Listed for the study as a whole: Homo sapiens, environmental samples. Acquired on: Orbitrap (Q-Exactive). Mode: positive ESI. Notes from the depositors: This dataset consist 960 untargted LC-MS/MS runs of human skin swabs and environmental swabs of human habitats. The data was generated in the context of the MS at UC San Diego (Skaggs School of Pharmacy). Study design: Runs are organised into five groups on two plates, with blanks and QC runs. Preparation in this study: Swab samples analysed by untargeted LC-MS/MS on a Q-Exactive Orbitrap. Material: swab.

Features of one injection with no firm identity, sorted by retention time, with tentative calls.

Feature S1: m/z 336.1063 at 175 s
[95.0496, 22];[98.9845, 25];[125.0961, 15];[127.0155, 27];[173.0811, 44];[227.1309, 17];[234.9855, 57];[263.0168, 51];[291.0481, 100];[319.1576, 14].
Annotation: Neutral losses: C2H7N to 291.0481. By mass alone: 173.0811 C8H13O4+, 95.0496 C6H7O+.

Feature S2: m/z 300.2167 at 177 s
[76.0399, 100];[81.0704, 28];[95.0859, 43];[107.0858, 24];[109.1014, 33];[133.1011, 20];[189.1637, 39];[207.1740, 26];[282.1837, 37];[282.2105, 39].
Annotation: Tentatively the lipid FA 14:1;O amide of glycine (C16H29NO4, [M+H]+).
Fragment ions: 76.0399 = C2H6NO2+; 81.0704 = C6H9+; 95.0859 = C7H11+; 107.0858 = C8H11+ (loss of C8H19NO4); 109.1014 = C8H13+ (loss of C8H17NO4); 133.1011 = C10H13+ (loss of C6H17NO4); 189.1637 = C14H21+ (loss of C2H9NO4); 207.1740 = C14H23O+ (loss of C2H7NO3); 282.1837 = C16H26O4+•

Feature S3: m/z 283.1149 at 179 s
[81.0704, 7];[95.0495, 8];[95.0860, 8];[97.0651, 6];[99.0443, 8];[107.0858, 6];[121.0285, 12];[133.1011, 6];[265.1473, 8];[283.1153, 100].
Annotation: Ion formula probably C12H20NaO6+.
Fragment ions: 81.0704 = C6H9+; 95.0495 = C6H7O+ (loss of C6H13NaO5); 95.0860 = C7H11+ (loss of C5H9NaO6); 97.0651 = C6H9O+ (loss of C6H11NaO5); 99.0443 = C5H7O2+ (loss of C7H13NaO4); 107.0858 = C8H11+ (loss of C4H9NaO6); 121.0285 = C7H5O2+ (loss of C5H15NaO4); 133.1011 = C10H13+ (loss of C2H7NaO6); 283.1153 = C12H20NaO6+ precursor

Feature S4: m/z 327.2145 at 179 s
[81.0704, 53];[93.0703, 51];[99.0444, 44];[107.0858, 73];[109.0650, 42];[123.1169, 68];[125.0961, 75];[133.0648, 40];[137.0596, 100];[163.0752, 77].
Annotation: By mass alone: 123.1169 C9H15+, 109.0650 C7H9O+, 107.0858 C8H11+, 99.0444 C5H7O2+, 93.0703 C7H9+, 81.0704 C6H9+.

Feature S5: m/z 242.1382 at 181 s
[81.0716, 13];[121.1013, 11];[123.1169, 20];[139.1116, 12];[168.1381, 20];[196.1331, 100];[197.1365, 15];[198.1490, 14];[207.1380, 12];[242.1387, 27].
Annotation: Likely formula C12H19NO4 ([M+H]+, ion C12H20NO4+).
Possible structures for C12H19NO4 [M+H]+ (probability): CCC(C)(C)C(=O)C(=O)N1CCCC1C(=O)O 0.07; CCCCCCC(=O)N1C(=O)CCC1C(=O)O (in silico) 0.04; not listed 0.89
Fragment ions: 121.1013 = C9H13+ (loss of C3H7NO4); 123.1169 = C9H15+ (loss of C3H5NO4); 139.1116 = C9H15O+ (loss of C3H5NO3); 168.1381 = C10H18NO+ (loss of C2H2O3); 196.1331 = C11H18NO2+ (loss of CH2O2); 198.1490 = C11H20NO2+ (loss of CO2); 242.1387 = C12H20NO4+ precursor

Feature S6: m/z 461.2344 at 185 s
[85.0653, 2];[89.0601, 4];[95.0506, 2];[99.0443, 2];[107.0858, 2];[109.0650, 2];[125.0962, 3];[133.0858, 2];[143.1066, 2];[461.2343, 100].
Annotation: Likely formula C20H38O10 ([M+Na]+, ion C20H38NaO10+). This ion alone may not settle the call.
Fragment ions: 85.0653 = C5H9O+; 89.0601 = C4H9O2+; 99.0443 = C5H7O2+; 107.0858 = C8H11+; 109.0650 = C7H9O+; 133.0858 = C6H13O3+; 143.1066 = C8H15O2+; 461.2343 = C20H38NaO10+ precursor

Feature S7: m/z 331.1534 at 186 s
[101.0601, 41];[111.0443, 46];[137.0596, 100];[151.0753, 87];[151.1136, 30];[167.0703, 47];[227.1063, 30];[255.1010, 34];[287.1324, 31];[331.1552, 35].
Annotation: Likely formula C19H22O5 ([M+H]+, ion C19H23O5+).
Fragment ions: 101.0601 = C5H9O2+; 111.0443 = C6H7O2+; 137.0596 = C8H9O2+ (loss of C11H14O3); 151.0753 = C9H11O2+ (loss of C10H12O3); 167.0703 = C9H11O3+ (loss of C10H12O2); 227.1063 = C15H15O2+ (loss of C4H8O3); 255.1010 = C16H15O3+ (loss of C3H8O2); 331.1552 = C19H23O5+ precursor

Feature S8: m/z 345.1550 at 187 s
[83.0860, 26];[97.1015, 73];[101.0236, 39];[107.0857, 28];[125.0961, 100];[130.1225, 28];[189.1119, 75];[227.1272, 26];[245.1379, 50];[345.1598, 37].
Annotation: Ion formula probably C16H25O8+. This scan alone may not settle the call.
Fragment ions: 83.0860 = C6H11+; 97.1015 = C7H13+; 101.0236 = C4H5O3+; 107.0857 = C8H11+; 189.1119 = C9H17O4+ (loss of C7H8O4); 227.1272 = C12H19O4+ (loss of C4H6O4); 245.1379 = C12H21O5+ (loss of C4H4O3)

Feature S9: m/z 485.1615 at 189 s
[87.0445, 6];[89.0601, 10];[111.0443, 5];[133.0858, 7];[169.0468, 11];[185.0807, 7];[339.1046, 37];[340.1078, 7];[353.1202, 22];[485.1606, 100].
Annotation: Likely formula C20H30O12 ([M+Na]+, ion C20H30NaO12+).
Fragment ions: 87.0445 = C4H7O2+; 89.0601 = C4H9O2+; 111.0443 = C6H7O2+; 133.0858 = C6H13O3+; 169.0468 = C6H10NaO4+; 185.0807 = C9H13O4+; 339.1046 = C14H20NaO8+ (loss of C6H10O4); 353.1202 = C15H22NaO8+ (loss of C5H8O4); 485.1606 = C20H30NaO12+ precursor

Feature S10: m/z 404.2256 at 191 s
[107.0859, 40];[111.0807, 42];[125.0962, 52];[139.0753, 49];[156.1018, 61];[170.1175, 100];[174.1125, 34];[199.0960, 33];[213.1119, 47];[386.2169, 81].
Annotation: Likely formula C19H33NO8 ([M+H]+, ion C19H34NO8+).
Fragment ions: 107.0859 = C8H11+; 111.0807 = C7H11O+; 139.0753 = C8H11O2+; 156.1018 = C8H14NO2+; 170.1175 = C9H16NO2+; 174.1125 = C8H16NO3+; 199.0960 = C10H15O4+; 213.1119 = C11H17O4+ (loss of C8H17NO4); 386.2169 = C19H32NO7+ (loss of H2O)

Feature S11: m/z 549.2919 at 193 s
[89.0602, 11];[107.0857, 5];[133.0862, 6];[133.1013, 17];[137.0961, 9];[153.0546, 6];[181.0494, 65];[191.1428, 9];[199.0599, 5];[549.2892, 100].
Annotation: By mass alone: 153.0546 C8H9O3+, 137.0961 C9H13O+, 133.1013 C10H13+, 133.0862 C6H13O3+, 107.0857 C8H11+, 89.0602 C4H9O2+. Commonly read as 89.0602 (polyethylene glycol unit), though other structures fit. Ranked ion formulas (unconfirmed): C25H46N2O9P+ (92% of fragment height).

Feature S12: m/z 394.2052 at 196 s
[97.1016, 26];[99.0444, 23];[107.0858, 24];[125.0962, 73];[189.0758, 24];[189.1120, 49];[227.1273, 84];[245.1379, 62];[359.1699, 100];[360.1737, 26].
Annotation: Ion formula probably C17H32NO9+.
Fragment ions: 97.1016 = C7H13+; 99.0444 = C5H7O2+; 107.0858 = C8H11+; 189.0758 = C8H13O5+; 189.1120 = C9H17O4+; 227.1273 = C12H19O4+ (loss of C5H13NO5); 245.1379 = C12H21O5+ (loss of C5H11NO4); 359.1699 = C17H27O8+ (loss of H2O + NH3)

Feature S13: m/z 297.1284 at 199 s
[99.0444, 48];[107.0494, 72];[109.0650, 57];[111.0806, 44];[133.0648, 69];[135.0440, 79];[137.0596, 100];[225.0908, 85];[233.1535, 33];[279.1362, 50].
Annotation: By mass alone: 111.0806 C7H11O+, 109.0650 C7H9O+, 107.0494 C7H7O+, 99.0444 C5H7O2+. Ranked ion formulas (unconfirmed): C19H18FO2+ (90% of fragment height).

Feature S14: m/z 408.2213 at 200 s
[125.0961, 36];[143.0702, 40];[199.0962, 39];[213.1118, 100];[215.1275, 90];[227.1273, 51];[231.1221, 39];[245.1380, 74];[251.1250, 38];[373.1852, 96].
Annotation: Ion formula probably C18H34NO9+.
Fragment ions: 143.0702 = C7H11O3+; 199.0962 = C10H15O4+; 213.1118 = C11H17O4+ (loss of C7H17NO5); 215.1275 = C11H19O4+ (loss of C7H15NO5); 227.1273 = C12H19O4+ (loss of C6H15NO5); 231.1221 = C11H19O5+ (loss of C7H15NO4); 245.1380 = C12H21O5+ (loss of C6H13NO4); 373.1852 = C18H29O8+ (loss of H2O + NH3)

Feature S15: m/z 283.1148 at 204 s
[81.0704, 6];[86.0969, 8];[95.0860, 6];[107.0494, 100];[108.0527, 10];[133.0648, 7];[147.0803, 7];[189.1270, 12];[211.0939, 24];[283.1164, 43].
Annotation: Ion formula probably C12H20NaO6+. This ion alone may not settle the call.
Fragment ions: 81.0704 = C6H9+; 95.0860 = C7H11+ (loss of C5H9NaO6); 107.0494 = C7H7O+ (loss of C5H13NaO5); 133.0648 = C9H9O+ (loss of C3H11NaO5); 147.0803 = C10H11O+ (loss of C2H9NaO5); 211.0939 = C9H16NaO4+ (loss of C3H4O2); 283.1164 = C12H20NaO6+ precursor

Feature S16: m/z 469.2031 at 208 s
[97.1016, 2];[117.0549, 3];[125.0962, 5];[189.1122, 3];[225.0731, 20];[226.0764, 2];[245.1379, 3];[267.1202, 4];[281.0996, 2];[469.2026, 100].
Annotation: Ion formula probably C21H34NaO10+.
Fragment ions: 97.1016 = C7H13+; 117.0549 = C5H9O3+; 189.1122 = C9H17O4+; 225.0731 = C9H14NaO5+; 245.1379 = C12H21O5+; 267.1202 = C12H20NaO5+; 281.0996 = C12H18NaO6+ (loss of C9H16O4); 469.2026 = C21H34NaO10+ precursor

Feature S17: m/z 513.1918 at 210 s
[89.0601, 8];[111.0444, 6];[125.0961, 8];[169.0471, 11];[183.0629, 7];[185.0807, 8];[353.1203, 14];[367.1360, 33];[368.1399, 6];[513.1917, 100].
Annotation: Likely formula C22H34O12 ([M+Na]+, ion C22H34NaO12+).
Fragment ions: 89.0601 = C4H9O2+; 111.0444 = C6H7O2+; 169.0471 = C6H10NaO4+; 183.0629 = C7H12NaO4+; 185.0807 = C9H13O4+; 353.1203 = C15H22NaO8+ (loss of C7H12O4); 367.1360 = C16H24NaO8+ (loss of C6H10O4); 513.1917 = C22H34NaO12+ precursor

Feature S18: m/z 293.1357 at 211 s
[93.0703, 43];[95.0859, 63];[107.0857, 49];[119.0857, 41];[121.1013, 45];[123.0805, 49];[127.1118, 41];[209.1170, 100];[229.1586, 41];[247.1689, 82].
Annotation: By mass alone: 127.1118 C8H15O+, 121.1013 C9H13+, 119.0857 C9H11+, 107.0857 C8H11+, 95.0859 C7H11+, 93.0703 C7H9+.

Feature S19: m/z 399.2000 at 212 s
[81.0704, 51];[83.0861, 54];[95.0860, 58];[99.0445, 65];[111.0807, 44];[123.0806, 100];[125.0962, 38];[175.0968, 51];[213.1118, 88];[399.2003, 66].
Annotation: By mass alone: 111.0807 C7H11O+, 99.0445 C5H7O2+, 95.0860 C7H11+, 83.0861 C6H11+, 81.0704 C6H9+. Ranked ion formulas (unconfirmed): C20H31O8+ (83% of fragment height).

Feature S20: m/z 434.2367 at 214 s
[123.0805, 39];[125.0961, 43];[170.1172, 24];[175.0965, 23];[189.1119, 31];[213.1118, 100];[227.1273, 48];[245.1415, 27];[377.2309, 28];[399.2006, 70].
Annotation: Ion formula probably C20H36NO9+.
Fragment ions: 170.1172 = C9H16NO2+; 175.0965 = C8H15O4+; 189.1119 = C9H17O4+; 213.1118 = C11H17O4+; 227.1273 = C12H19O4+; 399.2006 = C20H31O8+ (loss of H2O + NH3)

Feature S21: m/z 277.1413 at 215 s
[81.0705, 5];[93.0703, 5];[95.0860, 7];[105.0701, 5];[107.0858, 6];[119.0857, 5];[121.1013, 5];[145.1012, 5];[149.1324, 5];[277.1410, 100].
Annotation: Likely formula C14H22O4 ([M+Na]+, ion C14H22NaO4+).
Fragment ions: 81.0705 = C6H9+ (loss of C8H13NaO4); 93.0703 = C7H9+ (loss of C7H13NaO4); 95.0860 = C7H11+ (loss of C7H11NaO4); 105.0701 = C8H9+ (loss of C6H13NaO4); 107.0858 = C8H11+ (loss of C6H11NaO4); 119.0857 = C9H11+ (loss of C5H11NaO4); 121.1013 = C9H13+ (loss of C5H9NaO4); 145.1012 = C11H13+ (loss of C3H9NaO4); 149.1324 = C11H17+ (loss of C3H5NaO4); 277.1410 = C14H22NaO4+ precursor

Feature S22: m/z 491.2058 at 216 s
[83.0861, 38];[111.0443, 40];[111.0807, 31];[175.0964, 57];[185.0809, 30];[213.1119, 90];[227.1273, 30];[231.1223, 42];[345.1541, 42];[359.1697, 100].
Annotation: By mass alone: 111.0807 C7H11O+, 111.0443 C6H7O2+, 83.0861 C6H11+.

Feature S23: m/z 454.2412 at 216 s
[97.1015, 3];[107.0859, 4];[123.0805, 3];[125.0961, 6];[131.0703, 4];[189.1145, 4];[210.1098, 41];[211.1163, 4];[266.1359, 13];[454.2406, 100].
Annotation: By mass alone: 131.0703 C6H11O3+, 107.0859 C8H11+, 97.1015 C7H13+.

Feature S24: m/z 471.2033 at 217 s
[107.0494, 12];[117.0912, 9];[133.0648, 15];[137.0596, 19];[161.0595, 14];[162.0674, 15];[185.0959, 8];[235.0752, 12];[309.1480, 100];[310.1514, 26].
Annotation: Ion formula probably C26H31O8+.
Fragment ions: 107.0494 = C7H7O+; 117.0912 = C6H13O2+; 133.0648 = C9H9O+; 137.0596 = C8H9O2+; 161.0595 = C10H9O2+; 162.0674 = C10H10O2+•; 185.0959 = C13H13O+; 235.0752 = C16H11O2+; 309.1480 = C20H21O3+ (loss of C6H10O5)

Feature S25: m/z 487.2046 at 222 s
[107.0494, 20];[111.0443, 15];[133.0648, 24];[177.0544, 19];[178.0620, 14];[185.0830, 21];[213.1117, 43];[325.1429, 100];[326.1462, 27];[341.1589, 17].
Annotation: By mass alone: 111.0443 C6H7O2+, 107.0494 C7H7O+. Ranked ion formulas (unconfirmed): C23H32N2NaO8+ (93% of fragment height).

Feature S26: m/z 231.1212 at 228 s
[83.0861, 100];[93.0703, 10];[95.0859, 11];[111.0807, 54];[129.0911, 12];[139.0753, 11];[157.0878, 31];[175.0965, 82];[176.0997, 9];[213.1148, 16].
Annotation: By mass alone: 129.0911 C7H13O2+, 111.0807 C7H11O+, 95.0859 C7H11+, 93.0703 C7H9+.

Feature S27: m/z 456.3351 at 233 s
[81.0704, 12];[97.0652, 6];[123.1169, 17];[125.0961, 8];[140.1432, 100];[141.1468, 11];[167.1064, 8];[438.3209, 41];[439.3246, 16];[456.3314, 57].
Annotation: By mass alone: 140.1432 C9H18N+, 123.1169 C9H15+, 97.0652 C6H9O+, 81.0704 C6H9+.

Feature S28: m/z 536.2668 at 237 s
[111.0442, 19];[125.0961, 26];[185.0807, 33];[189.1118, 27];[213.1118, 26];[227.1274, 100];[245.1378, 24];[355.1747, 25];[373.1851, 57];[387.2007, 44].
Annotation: By mass alone: 111.0442 C6H7O2+.

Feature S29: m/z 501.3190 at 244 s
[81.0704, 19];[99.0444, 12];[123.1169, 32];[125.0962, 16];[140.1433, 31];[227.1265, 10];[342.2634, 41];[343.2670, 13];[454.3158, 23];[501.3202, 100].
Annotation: By mass alone: 140.1433 C9H18N+, 123.1169 C9H15+, 99.0444 C5H7O2+, 81.0704 C6H9+.

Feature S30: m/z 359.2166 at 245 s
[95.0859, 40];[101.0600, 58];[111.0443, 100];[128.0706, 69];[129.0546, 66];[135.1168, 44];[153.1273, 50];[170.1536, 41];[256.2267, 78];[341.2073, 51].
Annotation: Neutral losses: H2O to 341.2073. Ranked ion formulas (unconfirmed): C17H31N2O6+ (100% of fragment height). Top candidate: [M+H]+ of C17H30N2O6. Assuming C17H31N2O6+: peaks explained: 341.2073 C17H29N2O5+, 256.2267 C15H30NO2+, 170.1536 C10H20NO+, 153.1273 C10H17O+, 135.1168 C10H15+, 129.0546 C6H9O3+, 128.0706 C6H10NO2+, 111.0443 C6H7O2+, 101.0600 C5H9O2+, 95.0859 C7H11+.
